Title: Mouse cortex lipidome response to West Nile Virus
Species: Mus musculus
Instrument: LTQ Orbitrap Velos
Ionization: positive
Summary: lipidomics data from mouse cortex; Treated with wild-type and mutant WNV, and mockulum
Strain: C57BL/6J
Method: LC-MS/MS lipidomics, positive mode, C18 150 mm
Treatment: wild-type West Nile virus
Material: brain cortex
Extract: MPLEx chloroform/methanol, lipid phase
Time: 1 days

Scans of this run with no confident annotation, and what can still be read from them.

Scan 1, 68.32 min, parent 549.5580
40-100% | 495.5123 [C33H67O2+ (loss of C4H6)] 549.5592 [precursor]
10-40% | 95.0854 [C7H11+] 97.1010 [C7H13+] 109.1010 [C8H13+]
0-10% | 103.0752 [C5H11O2+] 111.0802 [C7H11O+] 111.1167 [C8H15+] 121.1010 [C9H13+] 123.1165 [C9H15+] 125.0958 [C8H13O+] 125.1323 [C9H17+] 135.1165 [C10H15+] 137.1322 [C10H17+] 139.1113 [C9H15O+] 149.1322 [C11H17+] 151.1479 [C11H19+] 153.1270 [C10H17O+] 163.1477 [C12H19+] 167.1427 [C11H19O+] 177.1631 [C13H21+] 181.1580 [C12H21O+] 191.1787 [C14H23+] 195.1738 [C13H23O+] 223.2050 [C15H27O+] 264.2679 265.2708 475.4864 [C33H63O+ (loss of C4H10O)]
Assignment: Ion formula probably C37H73O2+. A better scan would help confirm this.

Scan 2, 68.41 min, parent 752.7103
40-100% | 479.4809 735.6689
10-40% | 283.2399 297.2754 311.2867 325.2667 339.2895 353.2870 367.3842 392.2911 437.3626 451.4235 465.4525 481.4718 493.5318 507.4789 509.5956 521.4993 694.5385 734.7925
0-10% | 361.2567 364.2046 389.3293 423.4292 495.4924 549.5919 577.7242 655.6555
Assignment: Ion formula probably C47H94NO5+.

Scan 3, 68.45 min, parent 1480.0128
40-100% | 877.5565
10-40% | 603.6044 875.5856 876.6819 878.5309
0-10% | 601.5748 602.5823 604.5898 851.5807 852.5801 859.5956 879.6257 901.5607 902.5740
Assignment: Ion formula probably C81H150NaO17P2+. A better scan would help confirm this. Some main peaks are unassigned, so the spectrum may be mixed.

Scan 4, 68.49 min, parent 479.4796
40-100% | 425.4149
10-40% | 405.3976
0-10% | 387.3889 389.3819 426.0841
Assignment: Ion formula probably C32H63O2+. A better scan would help confirm this. Some main peaks are unassigned, so the spectrum may be mixed.

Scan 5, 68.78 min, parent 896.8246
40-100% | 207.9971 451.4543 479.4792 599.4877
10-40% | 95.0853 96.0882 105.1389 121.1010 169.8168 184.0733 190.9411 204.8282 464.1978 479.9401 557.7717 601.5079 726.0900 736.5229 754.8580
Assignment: Small ions: 121.1010 C9H13+, 95.0853 C7H11+.

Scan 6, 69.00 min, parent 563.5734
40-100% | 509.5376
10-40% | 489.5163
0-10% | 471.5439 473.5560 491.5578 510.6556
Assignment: Ion formula probably C38H75O2+. This ion alone may not settle the call.

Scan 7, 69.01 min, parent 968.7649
40-100% | 623.5116 [C37H69NO6+•]
10-40% | 950.0197 951.7932
0-10% | 311.1271 313.3752 457.4464 625.6569 695.6152 [C43H83O6+] 713.4171 858.7944 881.3320 903.5817 909.9000 929.8196 931.9086 950.9890 952.9561
Assignment: Ion formula probably C63H102NO6+. Class: Glycerolipids.

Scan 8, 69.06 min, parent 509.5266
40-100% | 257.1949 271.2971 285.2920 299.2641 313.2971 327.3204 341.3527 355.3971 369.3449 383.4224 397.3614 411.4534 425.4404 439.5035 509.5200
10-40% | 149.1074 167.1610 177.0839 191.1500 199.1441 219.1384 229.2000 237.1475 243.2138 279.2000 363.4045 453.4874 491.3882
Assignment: Ion formula probably C34H69O2+. Some main peaks are unassigned, so the spectrum may be mixed.
